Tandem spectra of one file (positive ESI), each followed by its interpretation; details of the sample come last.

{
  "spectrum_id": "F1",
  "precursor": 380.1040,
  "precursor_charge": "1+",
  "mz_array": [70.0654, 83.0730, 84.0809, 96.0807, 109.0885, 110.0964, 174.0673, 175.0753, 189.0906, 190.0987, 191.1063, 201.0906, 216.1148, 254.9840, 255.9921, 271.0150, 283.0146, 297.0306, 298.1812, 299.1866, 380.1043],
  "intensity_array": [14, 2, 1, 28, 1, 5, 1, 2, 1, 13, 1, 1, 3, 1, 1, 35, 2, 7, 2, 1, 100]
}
Fragments with one fitting formula: 110.0964 C7H12N+, 96.0807 C6H10N+, 70.0654 C4H8N+. Possible markers: 70.0654 (proline immonium). Formula candidates: C22H19ClNO3+ (score 0.17, explains 94%). Eluted at 5.8 min.

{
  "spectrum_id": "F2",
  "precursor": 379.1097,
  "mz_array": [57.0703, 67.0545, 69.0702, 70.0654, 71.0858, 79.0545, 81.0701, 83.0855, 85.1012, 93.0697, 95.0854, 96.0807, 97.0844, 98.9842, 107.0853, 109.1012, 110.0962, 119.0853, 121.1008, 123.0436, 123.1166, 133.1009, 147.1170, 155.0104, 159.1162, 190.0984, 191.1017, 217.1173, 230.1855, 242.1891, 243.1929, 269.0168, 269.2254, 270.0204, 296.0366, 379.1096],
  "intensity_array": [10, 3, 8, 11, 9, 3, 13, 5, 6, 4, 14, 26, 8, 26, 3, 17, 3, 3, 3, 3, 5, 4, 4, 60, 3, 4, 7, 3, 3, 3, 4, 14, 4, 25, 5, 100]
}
Fragments with one fitting formula: 147.1170 C11H15+, 133.1009 C10H13+, 123.1166 C9H15+, 109.1012 C8H13+, 107.0853 C8H11+, 96.0807 C6H10N+, 95.0854 C7H11+, 93.0697 C7H9+, 85.1012 C6H13+, 83.0855 C6H11+, 81.0701 C6H9+, 71.0858 C5H11+, 70.0654 C4H8N+, 69.0702 C5H9+, 67.0545 C5H7+, 57.0703 C4H9+. Possible markers: 70.0654 (proline immonium). Eluted at 5.8 min.

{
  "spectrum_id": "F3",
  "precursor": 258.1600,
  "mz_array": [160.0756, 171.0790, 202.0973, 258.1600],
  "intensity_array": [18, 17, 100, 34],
  "annotation": ["C10H10NO+ loss of C5H10N2", "C10H9N3+•", "C11H12N3O+ loss of C4H8", "C15H20N3O+ precursor"]
}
Ion C15H20N3O+, likely [M+H]+ of C15H19N3O; structure open. (p = 0.90). Eluted at 6.0 min.

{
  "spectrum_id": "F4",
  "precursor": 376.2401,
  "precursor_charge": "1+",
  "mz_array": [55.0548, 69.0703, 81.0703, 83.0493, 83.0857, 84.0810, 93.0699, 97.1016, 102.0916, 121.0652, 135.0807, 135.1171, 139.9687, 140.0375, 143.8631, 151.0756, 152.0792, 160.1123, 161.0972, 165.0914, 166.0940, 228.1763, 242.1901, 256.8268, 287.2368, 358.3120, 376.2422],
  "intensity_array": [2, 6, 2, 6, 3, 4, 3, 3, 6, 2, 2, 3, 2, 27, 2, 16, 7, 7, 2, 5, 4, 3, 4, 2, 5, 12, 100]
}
Fragments with one fitting formula: 165.0914 C10H13O2+, 160.1123 C11H14N+, 151.0756 C9H11O2+, 135.0807 C9H11O+, 121.0652 C8H9O+, 102.0916 C5H12NO+, 97.1016 C7H13+, 93.0699 C7H9+, 84.0810 C5H10N+, 83.0857 C6H11+, 83.0493 C5H7O+, 81.0703 C6H9+, 69.0703 C5H9+, 55.0548 C4H7+. Possible markers: 84.0810 (lysine or pipecolate immonium). Eluted at 5.9 min.

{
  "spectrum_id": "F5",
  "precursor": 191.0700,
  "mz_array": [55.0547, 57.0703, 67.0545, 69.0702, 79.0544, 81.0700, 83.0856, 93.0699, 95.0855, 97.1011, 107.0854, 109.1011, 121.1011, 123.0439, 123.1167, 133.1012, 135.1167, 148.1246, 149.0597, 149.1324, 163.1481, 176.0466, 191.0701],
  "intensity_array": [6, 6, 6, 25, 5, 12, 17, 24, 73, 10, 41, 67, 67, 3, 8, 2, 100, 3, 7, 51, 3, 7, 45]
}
Ion formula C11H11O3+; adduct and structure open. Possibly formed in the source. Eluted at 5.7 min.

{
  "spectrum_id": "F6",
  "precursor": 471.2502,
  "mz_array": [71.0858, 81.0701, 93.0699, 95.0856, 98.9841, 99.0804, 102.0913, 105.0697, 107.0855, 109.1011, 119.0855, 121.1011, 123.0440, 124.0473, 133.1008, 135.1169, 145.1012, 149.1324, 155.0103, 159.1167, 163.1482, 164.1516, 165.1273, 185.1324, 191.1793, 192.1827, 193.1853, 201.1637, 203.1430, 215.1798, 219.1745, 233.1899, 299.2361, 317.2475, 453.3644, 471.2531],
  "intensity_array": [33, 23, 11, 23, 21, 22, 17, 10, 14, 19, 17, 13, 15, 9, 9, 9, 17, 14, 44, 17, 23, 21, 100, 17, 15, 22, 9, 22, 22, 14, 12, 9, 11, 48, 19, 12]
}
Fragments with one fitting formula: 165.1273 C11H17O+, 163.1482 C12H19+, 159.1167 C12H15+, 149.1324 C11H17+, 145.1012 C11H13+, 133.1008 C10H13+, 123.0440 C7H7O2+, 119.0855 C9H11+, 109.1011 C8H13+, 107.0855 C8H11+, 105.0697 C8H9+, 102.0913 C5H12NO+, 99.0804 C6H11O+, 95.0856 C7H11+, 93.0699 C7H9+, 81.0701 C6H9+, 71.0858 C5H11+. Eluted at 5.9 min.

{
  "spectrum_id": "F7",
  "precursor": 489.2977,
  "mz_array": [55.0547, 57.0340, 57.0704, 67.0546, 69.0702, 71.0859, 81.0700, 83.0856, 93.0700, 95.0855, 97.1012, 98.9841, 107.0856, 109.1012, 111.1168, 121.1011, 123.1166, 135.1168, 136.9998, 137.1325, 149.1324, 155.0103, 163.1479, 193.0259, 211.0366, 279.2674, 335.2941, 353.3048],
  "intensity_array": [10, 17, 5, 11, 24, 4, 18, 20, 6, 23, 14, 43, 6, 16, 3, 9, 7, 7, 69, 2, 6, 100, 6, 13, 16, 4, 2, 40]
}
Fragments with one fitting formula: 163.1479 C12H19+, 149.1324 C11H17+, 123.1166 C9H15+, 109.1012 C8H13+, 107.0856 C8H11+, 97.1012 C7H13+, 95.0855 C7H11+, 93.0700 C7H9+, 83.0856 C6H11+, 81.0700 C6H9+, 69.0702 C5H9+, 67.0546 C5H7+, 57.0704 C4H9+, 57.0340 C3H5O+, 55.0547 C4H7+. Formula candidates: C25H46O7P+ (score 0.47, explains 100%). Eluted at 5.9 min.

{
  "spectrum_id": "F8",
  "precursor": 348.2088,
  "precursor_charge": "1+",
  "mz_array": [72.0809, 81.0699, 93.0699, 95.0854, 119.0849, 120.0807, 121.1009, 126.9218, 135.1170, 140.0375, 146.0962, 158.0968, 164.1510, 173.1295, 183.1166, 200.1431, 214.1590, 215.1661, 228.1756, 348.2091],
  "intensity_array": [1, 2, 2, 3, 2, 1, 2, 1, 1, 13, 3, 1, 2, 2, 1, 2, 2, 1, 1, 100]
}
Fragments with one fitting formula: 158.0968 C11H12N+, 146.0962 C10H12N+, 120.0807 C8H10N+, 119.0849 C9H11+, 95.0854 C7H11+, 93.0699 C7H9+, 81.0699 C6H9+, 72.0809 C4H10N+. Eluted at 5.8 min.

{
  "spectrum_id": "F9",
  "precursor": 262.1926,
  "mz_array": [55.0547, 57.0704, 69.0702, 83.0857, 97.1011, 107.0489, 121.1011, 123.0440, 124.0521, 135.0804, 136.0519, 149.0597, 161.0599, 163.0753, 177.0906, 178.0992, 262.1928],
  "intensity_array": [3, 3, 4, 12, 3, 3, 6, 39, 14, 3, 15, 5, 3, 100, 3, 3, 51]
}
Fragments with one fitting formula: 83.0857 C6H11+. Eluted at 6.1 min.

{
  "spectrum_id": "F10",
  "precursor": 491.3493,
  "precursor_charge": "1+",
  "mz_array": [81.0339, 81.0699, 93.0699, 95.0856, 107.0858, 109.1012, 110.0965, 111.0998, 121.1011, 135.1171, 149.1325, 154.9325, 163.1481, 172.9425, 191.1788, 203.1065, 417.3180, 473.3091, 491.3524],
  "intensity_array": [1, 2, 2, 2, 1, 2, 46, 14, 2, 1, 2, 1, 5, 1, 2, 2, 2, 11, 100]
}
Fragments with one fitting formula: 163.1481 C12H19+, 110.0965 C7H12N+, 95.0856 C7H11+. Eluted at 5.8 min.

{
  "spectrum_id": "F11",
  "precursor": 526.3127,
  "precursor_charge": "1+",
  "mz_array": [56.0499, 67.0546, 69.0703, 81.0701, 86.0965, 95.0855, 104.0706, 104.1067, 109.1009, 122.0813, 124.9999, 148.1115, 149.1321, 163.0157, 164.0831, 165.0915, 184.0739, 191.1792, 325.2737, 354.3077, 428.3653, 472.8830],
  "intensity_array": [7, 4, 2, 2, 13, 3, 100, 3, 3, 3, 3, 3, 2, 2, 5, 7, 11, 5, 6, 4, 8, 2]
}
Fragments with one fitting formula: 165.0915 C10H13O2+, 104.0706 C4H10NO2+, 86.0965 C5H12N+, 56.0499 C3H6N+. Formula candidates: C24H49NO9P+ (score 0.35, explains 91%). Eluted at 6.0 min.

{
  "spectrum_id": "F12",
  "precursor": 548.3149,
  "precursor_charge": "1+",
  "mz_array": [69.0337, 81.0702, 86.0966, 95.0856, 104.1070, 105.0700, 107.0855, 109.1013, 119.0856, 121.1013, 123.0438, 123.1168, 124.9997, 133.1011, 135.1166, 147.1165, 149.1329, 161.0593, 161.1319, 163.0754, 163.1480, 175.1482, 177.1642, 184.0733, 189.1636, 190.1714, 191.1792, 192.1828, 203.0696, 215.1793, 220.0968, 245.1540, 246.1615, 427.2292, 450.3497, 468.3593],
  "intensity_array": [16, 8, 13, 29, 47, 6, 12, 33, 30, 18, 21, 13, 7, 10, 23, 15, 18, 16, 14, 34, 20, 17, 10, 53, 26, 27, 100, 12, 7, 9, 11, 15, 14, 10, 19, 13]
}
Neutral losses: SO3 to 468.3593. Fragments with one fitting formula: 163.1480 C12H19+, 161.1319 C12H17+, 149.1329 C11H17+, 147.1165 C11H15+, 133.1011 C10H13+, 123.1168 C9H15+, 123.0438 C7H7O2+, 119.0856 C9H11+, 109.1013 C8H13+, 107.0855 C8H11+, 105.0700 C8H9+, 104.1070 C5H14NO+, 95.0856 C7H11+, 86.0966 C5H12N+, 81.0702 C6H9+, 69.0337 C4H5O+. Possible markers: 104.1070 (choline). Formula candidates: C29H46N3O5S+ (score 0.14, explains 96%); C30H47NO6P+ (score 0.13, explains 96%). Eluted at 6.0 min.

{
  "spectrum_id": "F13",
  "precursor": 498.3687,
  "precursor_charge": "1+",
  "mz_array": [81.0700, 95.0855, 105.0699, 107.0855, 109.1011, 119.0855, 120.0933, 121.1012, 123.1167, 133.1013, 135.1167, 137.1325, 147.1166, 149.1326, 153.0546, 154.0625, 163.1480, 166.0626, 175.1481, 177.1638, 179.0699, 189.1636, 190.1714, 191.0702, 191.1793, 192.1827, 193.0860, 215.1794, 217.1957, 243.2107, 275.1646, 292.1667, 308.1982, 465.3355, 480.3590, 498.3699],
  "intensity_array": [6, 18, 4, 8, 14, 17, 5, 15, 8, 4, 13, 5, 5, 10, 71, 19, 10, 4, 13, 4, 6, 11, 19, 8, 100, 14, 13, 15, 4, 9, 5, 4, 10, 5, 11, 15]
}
Neutral losses: H2O to 480.3590. Formula candidates: C30H48N3O3+ (score 0.66, explains 92%); C28H53NO4P+ (score 0.11, explains 95%). The first would be C30H47N3O3 as [M+H]+. If C30H48N3O3+: fragment formulas: 480.3590 C30H46N3O2+, 292.1667 C15H22N3O3+, 275.1646 C17H23O3+, 243.2107 C18H27+, 215.1794 C16H23+, 193.0860 C11H13O3+, 191.1793 C14H23+, 191.0702 C11H11O3+, 189.1636 C14H21+, 179.0699 C10H11O3+, 177.1638 C13H21+, 175.1481 C13H19+, 163.1480 C12H19+, 153.0546 C8H9O3+, 149.1326 C11H17+, 147.1166 C11H15+, 137.1325 C10H17+, 123.1167 C9H15+, 119.0855 C9H11+, 109.1011 C8H13+, 107.0855 C8H11+, 105.0699 C8H9+, 95.0855 C7H11+, 81.0700 C6H9+. Eluted at 5.9 min.

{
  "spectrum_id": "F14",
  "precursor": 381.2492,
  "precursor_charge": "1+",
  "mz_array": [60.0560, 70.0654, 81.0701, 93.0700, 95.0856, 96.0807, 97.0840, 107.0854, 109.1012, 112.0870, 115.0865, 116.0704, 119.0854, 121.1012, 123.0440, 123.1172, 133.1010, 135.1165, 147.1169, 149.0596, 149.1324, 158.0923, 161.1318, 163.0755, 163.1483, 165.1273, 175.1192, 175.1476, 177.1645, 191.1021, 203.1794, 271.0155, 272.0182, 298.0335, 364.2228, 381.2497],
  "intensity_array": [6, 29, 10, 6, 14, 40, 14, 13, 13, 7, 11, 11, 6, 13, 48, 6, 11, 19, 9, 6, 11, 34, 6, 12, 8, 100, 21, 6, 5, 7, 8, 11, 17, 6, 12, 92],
  "annotation": ["", "C4H8N+", "C6H9+", "C7H9+", "C7H11+", "C6H10N+", "", "C8H11+", "C8H13+", "C5H10N3+", "C5H11N2O+", "C5H10NO2+", "C9H11+", "", "C7H7O2+", "C9H15+", "C10H13+", "", "C11H15+", "C9H9O2+", "C11H17+", "C6H12N3O2+", "C12H17+", "C10H11O2+", "C12H19+", "C11H17O+", "C6H15N4O2+", "C13H19+", "C13H21+", "C7H15N2O4+ loss of C12H18N2", "C15H23+ loss of C4H10N4O4", "", "", "", "C19H30N3O4+ loss of NH3", "C19H33N4O4+ precursor"]
}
Best ion formula, uncertain: C19H33N4O4+. (p = 0.55). Eluted at 5.8 min.

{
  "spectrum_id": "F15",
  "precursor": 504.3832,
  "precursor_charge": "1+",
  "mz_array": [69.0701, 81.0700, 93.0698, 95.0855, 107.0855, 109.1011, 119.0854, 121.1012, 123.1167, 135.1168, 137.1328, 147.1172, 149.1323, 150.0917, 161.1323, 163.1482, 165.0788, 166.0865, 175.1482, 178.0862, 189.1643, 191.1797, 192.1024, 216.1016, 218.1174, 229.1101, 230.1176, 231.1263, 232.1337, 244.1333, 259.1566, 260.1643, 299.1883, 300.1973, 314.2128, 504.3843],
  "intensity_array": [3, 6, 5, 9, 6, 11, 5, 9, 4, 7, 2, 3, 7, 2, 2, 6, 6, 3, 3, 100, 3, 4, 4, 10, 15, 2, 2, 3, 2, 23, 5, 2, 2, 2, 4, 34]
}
Formula candidates: C34H50NO2+ (score 0.84, explains 97%). If C34H50NO2+: peaks explained: 244.1333 C15H18NO2+, 218.1174 C13H16NO2+, 216.1016 C13H14NO2+, 192.1024 C11H14NO2+, 178.0862 C10H12NO2+, 163.1482 C12H19+, 149.1323 C11H17+, 123.1167 C9H15+, 119.0854 C9H11+, 109.1011 C8H13+, 107.0855 C8H11+, 95.0855 C7H11+, 93.0698 C7H9+, 81.0700 C6H9+. Eluted at 6.0 min.

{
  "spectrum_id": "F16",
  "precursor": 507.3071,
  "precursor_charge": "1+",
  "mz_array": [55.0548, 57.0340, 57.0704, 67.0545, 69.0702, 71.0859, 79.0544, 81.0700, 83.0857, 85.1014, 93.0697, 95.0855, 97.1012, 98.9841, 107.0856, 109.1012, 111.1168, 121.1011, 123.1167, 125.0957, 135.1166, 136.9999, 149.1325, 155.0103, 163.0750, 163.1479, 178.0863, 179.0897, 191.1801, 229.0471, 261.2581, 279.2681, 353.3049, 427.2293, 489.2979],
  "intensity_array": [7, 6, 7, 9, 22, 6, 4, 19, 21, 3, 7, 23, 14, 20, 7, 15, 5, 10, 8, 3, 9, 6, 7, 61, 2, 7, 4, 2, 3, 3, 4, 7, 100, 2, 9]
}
Formula candidates: C25H48O8P+ (score 0.68, explains 100%). The first would be C25H47O8P as [M+H]+. If C25H48O8P+: peaks explained: 489.2979 C25H46O7P+, 353.3049 C22H41O3+, 279.2681 C19H35O+, 163.1479 C12H19+, 155.0103 C3H8O5P+, 149.1325 C11H17+, 136.9999 C3H6O4P+, 123.1167 C9H15+, 111.1168 C8H15+, 109.1012 C8H13+, 107.0856 C8H11+, 98.9841 H4O4P+, 97.1012 C7H13+, 95.0855 C7H11+, 93.0697 C7H9+, 83.0857 C6H11+, 81.0700 C6H9+, 71.0859 C5H11+, 69.0702 C5H9+, 67.0545 C5H7+, 57.0704 C4H9+, 57.0340 C3H5O+, 55.0548 C4H7+. Eluted at 5.9 min.

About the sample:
Source given for the study: environmental samples
Instrument: Q Exactive
This injection: method: C18 reversed-phase, positive mode, Q Exactive DDA
Study: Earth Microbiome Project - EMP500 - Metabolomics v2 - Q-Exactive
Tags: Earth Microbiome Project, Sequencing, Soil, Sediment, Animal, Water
